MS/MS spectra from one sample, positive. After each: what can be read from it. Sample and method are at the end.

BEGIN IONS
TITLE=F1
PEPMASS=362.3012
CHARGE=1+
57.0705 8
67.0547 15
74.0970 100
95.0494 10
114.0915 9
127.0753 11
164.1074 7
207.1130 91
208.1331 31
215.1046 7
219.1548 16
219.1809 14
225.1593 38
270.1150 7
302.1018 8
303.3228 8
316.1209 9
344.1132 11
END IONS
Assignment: Small ions: 114.0915 C6H12NO+, 95.0494 C6H7O+, 74.0970 C4H12N+, 67.0547 C5H7+, 57.0705 C4H9+. Observed at 200 s.

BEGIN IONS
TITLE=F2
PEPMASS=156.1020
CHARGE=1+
57.0705 1
58.0658 12 C3H8N+ loss of C5H6O2
69.0341 4 C4H5O+ loss of C4H9NO
85.1017 5 C6H13+ loss of C2HNO2
86.0606 3 C4H8NO+ loss of C4H6O
110.0967 2 C7H12N+ loss of CH2O2
111.0808 1 C7H11O+ loss of CH3NO
114.0917 2 C6H12NO+ loss of C2H2O
128.1071 34 C7H14NO+ loss of CO
156.1019 100 precursor
END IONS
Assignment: C8H14NO2+; most likely C8H13NO2 as [M+H]+. No structure assigned. (p = 0.89). Observed at 201 s.

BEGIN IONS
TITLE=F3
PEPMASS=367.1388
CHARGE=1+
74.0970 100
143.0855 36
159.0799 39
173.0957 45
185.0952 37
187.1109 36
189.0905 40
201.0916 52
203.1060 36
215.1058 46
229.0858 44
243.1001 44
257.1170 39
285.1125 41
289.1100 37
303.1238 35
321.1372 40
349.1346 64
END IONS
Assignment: The ion is C18H23O8+. This scan alone may not settle the call. Observed at 202 s.

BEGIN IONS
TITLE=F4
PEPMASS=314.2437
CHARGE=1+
71.0863 5 C5H11+
74.0971 25 C4H12N+
96.0811 5 C6H10N+
114.0915 100 C6H12NO+
131.1180 6 C6H15N2O+
184.1694 29 C11H22NO+
201.1962 10 C11H25N2O+
208.0970 5
219.2522 10
222.1129 4
227.1755 9 C12H23N2O2+ loss of C4H9NO
236.0921 4
244.2014 5
250.1066 5
254.1019 4
282.0987 5
296.1123 5
297.2535 6
END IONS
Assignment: C16H32N3O3+; most likely C16H31N3O3 as [M+H]+. No structure assigned. This scan alone may not settle the call. (p = 0.81). Observed at 204 s.

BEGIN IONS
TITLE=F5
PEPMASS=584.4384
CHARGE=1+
64.9358 4
74.0970 5 C4H12N+
96.0812 15 C6H10N+
113.1076 7 C6H13N2+
114.0916 54 C6H12NO+
209.1649 23 C12H21N2O+
226.1916 5 C12H24N3O+
227.1756 19 C12H23N2O2+
228.1594 28 C12H22NO3+
245.1861 10 C12H25N2O3+
322.2489 12 C18H32N3O2+
340.2594 11
341.2433 10 C16H31N5O3+•
358.2701 12 C18H36N3O4+
453.3434 9
471.3540 17
566.4276 12
584.4380 100 precursor
END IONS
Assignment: Likely NCCCCCC(=O)NCCCCCC(=O)NCCCCCC(=O)NCCCCCC(=O)NCCCCCC(=O)O (C30H57N5O6, [M+H]+). (p = 0.80). Observed at 205 s.
Chance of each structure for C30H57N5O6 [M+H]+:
- NCCCCCC(=O)NCCCCCC(=O)NCCCCCC(=O)NCCCCCC(=O)NCCCCCC(=O)O 0.80
- other 0.20

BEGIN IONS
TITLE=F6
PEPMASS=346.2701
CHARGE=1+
57.0705 8 C4H9+
69.0706 7 C5H9+
74.0971 100 C4H12N+
75.1003 7
96.0812 26 C6H10N+
100.0760 4
114.0916 45 C6H12NO+
128.0709 12 C6H10NO2+
129.0912 18 C7H13O2+
146.1177 6 C7H16NO2+
178.1233 6 C11H16NO+
180.1380 4
206.1175 18
224.1282 47
228.1590 14
241.1255 4
256.1544 64
273.1805 22
END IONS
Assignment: Ion formula probably C17H36N3O4+. This scan alone may not settle the call. (p = 0.82). Observed at 208 s.

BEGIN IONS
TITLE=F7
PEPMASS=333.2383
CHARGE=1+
74.0971 100 C4H12N+
100.0761 98 C5H10NO+
115.0755 13 C6H11O2+
159.0805 11 C11H11O+
185.0962 15
192.1022 28
199.0751 11
199.1118 14
210.1133 25
213.0908 11
219.1168 15
227.1072 15
241.1222 11
242.1389 29
260.1499 17 C12H22NO5+ loss of C4H11N
269.1172 11
287.1284 14
315.1260 11
END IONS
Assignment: Ion formula probably C16H33N2O5+. (p = 0.67). Observed at 208 s.

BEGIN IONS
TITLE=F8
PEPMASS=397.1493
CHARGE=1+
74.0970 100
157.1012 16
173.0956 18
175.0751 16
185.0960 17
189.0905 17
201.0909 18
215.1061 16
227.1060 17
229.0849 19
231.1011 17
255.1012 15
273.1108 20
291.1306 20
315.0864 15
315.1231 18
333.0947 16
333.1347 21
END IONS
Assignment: Ion formula probably C19H25O9+. This scan alone may not settle the call. Observed at 209 s.

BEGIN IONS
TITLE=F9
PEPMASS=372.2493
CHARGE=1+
59.0498 2
69.0706 3
74.0970 13 C4H12N+
96.0811 4 C6H10N+
97.0653 1
101.0601 11 C5H9O2+
113.1081 1
114.0916 100 C6H12NO+
129.0547 10 C6H9O3+
131.1180 8 C6H15N2O+
153.0552 2
209.1290 3
218.2630 2
226.1909 3
227.1754 31 C12H23N2O2+
228.1590 2
244.2020 3
340.2230 5
END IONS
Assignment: C18H34N3O5+; most likely C18H33N3O5 as [M+H]+. No structure assigned. (p = 0.83). Observed at 210 s.

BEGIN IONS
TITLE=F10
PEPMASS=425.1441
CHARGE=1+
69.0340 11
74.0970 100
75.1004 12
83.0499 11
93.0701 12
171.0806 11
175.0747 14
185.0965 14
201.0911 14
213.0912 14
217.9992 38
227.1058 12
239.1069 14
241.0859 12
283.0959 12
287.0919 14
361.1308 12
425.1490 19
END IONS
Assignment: Ion formula probably C20H25O10+. This scan alone may not settle the call. Observed at 210 s.

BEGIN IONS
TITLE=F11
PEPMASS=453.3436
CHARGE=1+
69.0704 2 C5H9+
74.0970 10 C4H12N+
79.0547 2 C6H7+
83.0494 1 C5H7O+
96.0811 11 C6H10N+
114.0916 32 C6H12NO+
132.1019 2 C6H14NO2+
209.1649 3 C12H21N2O+
227.1054 1
227.1752 2 C12H23N2O2+
228.1595 15 C12H22NO3+
241.0854 2
241.1225 1 C16H17O2+
245.1861 1 C12H25N2O3+
297.1128 1
340.2591 1
341.2436 3 C18H33N2O4+
453.3434 100 precursor
END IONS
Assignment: C24H45N4O4+; most likely C24H44N4O4 as [M+H]+. No structure assigned. This scan alone may not settle the call. (p = 0.73). Observed at 212 s.
Chance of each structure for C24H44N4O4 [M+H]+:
- O=C1CCCCCNC(=O)CCCCCNC(=O)CCCCCNC(=O)CCCCCN1 0.16
- other 0.84

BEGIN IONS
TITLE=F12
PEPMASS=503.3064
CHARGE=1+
54.0121 3
73.0652 3
74.0971 46
75.1002 5
87.0444 9 C4H7O2+
89.0602 100 C4H9O2+
123.0804 3
133.0860 32 C6H13O3+
156.0136 3
177.1113 4
218.8320 16
451.4441 3
479.1028 3
END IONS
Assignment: [M+H]+ of C22H46O12; best candidate, uncertain: undecaethylene glycol, OCCOCCOCCOCCOCCOCCOCCOCCOCCOCCOCCO. Another ion of the same compound would help confirm this. (p = 0.57). Observed at 213 s.

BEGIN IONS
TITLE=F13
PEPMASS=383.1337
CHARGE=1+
74.0970 100
119.0864 20 C9H11+
157.1017 21 C12H13+
173.0966 23 C12H13O+
175.0756 24 C11H11O2+
187.0757 24 C12H11O2+
189.0910 24 C12H13O2+
203.1065 25 C13H15O2+
213.0917 38 C14H13O2+
217.0857 27 C13H13O3+
231.1008 34
259.0973 23 C15H15O4+
273.1125 27 C16H17O4+
305.1057 20
319.1207 26
337.1293 24 C17H21O7+ loss of CH2O2
365.1268 27
383.1295 32
END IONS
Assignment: C18H23O9+; most likely C18H22O9 as [M+H]+. No structure assigned. (p = 0.90). Observed at 214 s.

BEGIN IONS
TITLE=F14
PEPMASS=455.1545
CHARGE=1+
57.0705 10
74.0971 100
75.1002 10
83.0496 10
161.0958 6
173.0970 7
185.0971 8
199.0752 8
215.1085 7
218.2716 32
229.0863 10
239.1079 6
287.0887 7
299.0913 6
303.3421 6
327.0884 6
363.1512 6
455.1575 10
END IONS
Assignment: Small ions: 83.0496 C5H7O+, 74.0971 C4H12N+. Observed at 215 s.

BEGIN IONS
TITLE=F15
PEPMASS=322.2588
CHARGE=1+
57.0706 7 C4H9+
69.0340 1
69.0704 3
74.0970 100
96.0811 11
113.1076 10
114.0917 15
209.1649 26
216.1033 1
226.1918 4
230.1197 2
244.0962 2
258.1147 2
276.1232 3
290.1033 1
304.0815 1
304.1172 2
304.1554 2
END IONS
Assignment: Ion formula probably C16H36NO5+. This scan alone may not settle the call. (p = 0.76). Observed at 215 s.

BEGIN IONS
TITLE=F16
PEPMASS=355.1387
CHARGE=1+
74.0971 100
114.0915 23
147.0801 18 C10H11O+
161.0961 16 C11H13O+
173.0961 16 C12H13O+
175.0754 20 C11H11O2+
187.0757 16 C12H11O2+
189.0899 23
191.0705 16 C11H11O3+
203.0697 17
203.1063 19
217.0859 20 C13H13O3+
231.1007 20
235.0967 16 C13H15O4+
245.1171 19 C15H17O3+
259.0968 17 C15H15O4+ loss of C2H8O4
273.1118 16
277.1099 18
END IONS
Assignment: C17H23O8+; most likely C17H22O8 as [M+H]+. No structure assigned. (p = 0.93). Observed at 215 s.

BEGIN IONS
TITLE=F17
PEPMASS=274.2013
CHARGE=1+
57.0705 9 C4H9+
69.0704 5 C5H9+
74.0607 7 C3H8NO+
74.0971 100 C4H12N+
114.0917 24 C6H12NO+
118.0654 14 C8H8N+
158.0973 8 C11H12N+
160.1120 8 C11H14N+
172.1122 8 C12H14N+
184.1123 6
186.1279 5 C13H16N+ loss of CH12O4
197.1367 9
214.1589 15
218.2188 29
246.0793 6
246.1125 10
256.0964 7
256.2051 22
END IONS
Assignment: The ion is C14H28NO4+. This scan alone may not settle the call. (p = 0.98). Observed at 215 s.

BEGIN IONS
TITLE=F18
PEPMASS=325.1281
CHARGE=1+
57.0707 14 C4H9+
59.0498 36 C3H7O+
74.0970 100
75.1003 35
109.0650 12 C7H9O+
119.0857 13 C9H11+
147.0809 13 C10H11O+
159.0804 16 C11H11O+
173.0963 18 C12H13O+
177.0913 14 C11H13O2+
201.0912 16 C13H13O2+
215.1067 17 C14H15O2+
219.1005 17
229.0863 13 C14H13O3+ loss of C2H8O4
247.0976 13 C14H15O4+ loss of C2H6O3
261.1128 20 C15H17O4+ loss of CH2O2 + H2O
289.1073 13 C16H17O5+ loss of 2 H2O
307.1206 14
END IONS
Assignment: C16H21O7+; most likely C16H20O7 as [M+H]+. No structure assigned. (p = 0.96). Observed at 217 s.

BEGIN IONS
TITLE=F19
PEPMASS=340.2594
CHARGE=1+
69.0705 23 C5H9+
73.0655 2
74.0971 5 C4H12N+
79.0548 6 C6H7+
96.0812 85 C6H10N+
97.0652 6 C6H9O+
113.1076 34 C6H13N2+
114.0916 93 C6H12NO+
115.0756 4
132.1018 2
209.1647 90 C12H21N2O+
210.1491 2
218.0637 2
226.1913 10 C12H24N3O+
227.1752 49 C12H23N2O2+
228.1593 9 C12H22NO3+
322.2486 53
340.2591 100 precursor
END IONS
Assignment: Likely O=C1CCCCCNC(=O)CCCCCNC(=O)CCCCCN1 (C18H33N3O3, [M+H]+). (p = 0.75). Observed at 217 s.
Chance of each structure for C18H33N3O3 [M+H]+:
- O=C1CCCCCNC(=O)CCCCCNC(=O)CCCCCN1 0.75
- other 0.25

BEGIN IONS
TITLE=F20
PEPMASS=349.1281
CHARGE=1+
74.0970 35
157.1013 39 C12H13+
171.1167 33 C13H15+
173.0958 42 C12H13O+
185.0956 44
197.0965 45 C14H13O+
199.1118 35 C14H15O+
201.0912 41 C13H13O2+
215.1059 50
215.1549 91
229.1225 37 C15H17O2+
243.1027 51 C15H15O3+
257.1180 55 C16H17O3+ loss of C2H4O4
285.1111 47
289.1117 33
303.1256 48
331.1224 46
349.1328 100 precursor
END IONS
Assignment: C18H21O7+; most likely C18H20O7 as [M+H]+. No structure assigned. (p = 0.91). Observed at 217 s.

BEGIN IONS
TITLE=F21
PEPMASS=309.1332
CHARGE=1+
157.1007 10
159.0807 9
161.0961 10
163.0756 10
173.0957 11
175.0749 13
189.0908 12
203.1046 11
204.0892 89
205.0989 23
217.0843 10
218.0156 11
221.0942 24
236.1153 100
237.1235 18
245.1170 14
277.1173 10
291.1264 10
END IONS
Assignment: Ion formula probably C16H21O6+. This scan alone may not settle the call. Much of the strong signal is not assigned to this ion. Observed at 219 s.

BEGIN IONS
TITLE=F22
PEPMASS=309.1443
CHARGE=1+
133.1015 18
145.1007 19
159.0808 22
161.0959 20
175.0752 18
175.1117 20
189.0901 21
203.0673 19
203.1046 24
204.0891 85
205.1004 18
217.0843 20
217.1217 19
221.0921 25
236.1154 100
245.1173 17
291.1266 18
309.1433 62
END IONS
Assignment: Small ions: 133.1015 C10H13+. Observed at 220 s.

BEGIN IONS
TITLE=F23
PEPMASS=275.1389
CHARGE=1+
58.0658 100 C3H8N+
105.0338 55 C7H5O+
143.0851 3
145.1013 2
157.1010 2
159.0802 3
159.1163 2
162.0914 55 C10H12NO+
173.0958 3
183.1167 2
187.0748 2
187.1117 3
190.0863 23 C11H12NO2+ loss of C4H7NO
201.0906 3
211.1116 2
215.1066 2
229.0854 3
229.1217 4
END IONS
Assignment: Ion formula probably C15H19N2O3+. Another ion of the same compound would help confirm this. (p = 0.61). Observed at 220 s.

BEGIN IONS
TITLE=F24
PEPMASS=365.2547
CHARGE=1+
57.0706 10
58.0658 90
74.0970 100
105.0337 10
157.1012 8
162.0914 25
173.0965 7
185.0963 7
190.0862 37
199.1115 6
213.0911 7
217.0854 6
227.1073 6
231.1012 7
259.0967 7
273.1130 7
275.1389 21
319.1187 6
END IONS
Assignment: Small ions: 162.0914 C10H12NO+, 74.0970 C4H12N+. Observed at 220 s.

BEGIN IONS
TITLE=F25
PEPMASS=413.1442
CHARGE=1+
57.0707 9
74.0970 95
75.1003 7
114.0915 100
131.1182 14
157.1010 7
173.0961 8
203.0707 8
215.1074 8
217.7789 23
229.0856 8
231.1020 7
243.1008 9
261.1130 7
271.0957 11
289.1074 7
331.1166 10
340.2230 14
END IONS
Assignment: The ion is C19H25O10+. This scan alone may not settle the call. Much of the strong signal is not assigned to this ion. Observed at 222 s.

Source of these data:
Source given for the study: environmental samples
Acquired on: Q Exactive
Preparation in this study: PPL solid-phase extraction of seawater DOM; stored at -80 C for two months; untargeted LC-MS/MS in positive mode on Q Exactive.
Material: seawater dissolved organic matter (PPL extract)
Setting: CTD cast seawater
Method: LC-MS/MS positive mode, Q Exactive
Project: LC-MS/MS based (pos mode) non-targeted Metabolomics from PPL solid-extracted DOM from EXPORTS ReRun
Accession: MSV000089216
